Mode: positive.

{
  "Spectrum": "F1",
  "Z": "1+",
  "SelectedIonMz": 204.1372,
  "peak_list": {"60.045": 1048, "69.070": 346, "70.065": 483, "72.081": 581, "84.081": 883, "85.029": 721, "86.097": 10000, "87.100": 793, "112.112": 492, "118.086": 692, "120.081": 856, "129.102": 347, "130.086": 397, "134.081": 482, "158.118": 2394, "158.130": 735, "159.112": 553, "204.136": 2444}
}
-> Ion formula probably C13H18NO+. Confidence 0.55. RT = 0.4 min.
Peak assignments: 60.045 C2H6NO+ | 70.065 C4H8N+ | 72.081 C4H10N+ | 84.081 C5H10N+ | 86.097 C5H12N+ | 112.112 C7H14N+ (loss of C6H4O) | 120.081 C8H10N+ (loss of C5H8O)

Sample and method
Sample origin: Mus musculus
Mass spectrometer: Q Exactive
Preparation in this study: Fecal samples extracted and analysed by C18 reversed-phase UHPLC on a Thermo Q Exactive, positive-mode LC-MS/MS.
Run details: medium: regular chow diet; strain: C57BL/6N; material: feces; time: day 4 of sleep disruption; method: C18 RP UHPLC, Q Exactive, positive mode; latitude and longitude as deposited: 42.06 N, 87.67 W; treatment: sleep disruption
Study: ONR MouseStudy
Repository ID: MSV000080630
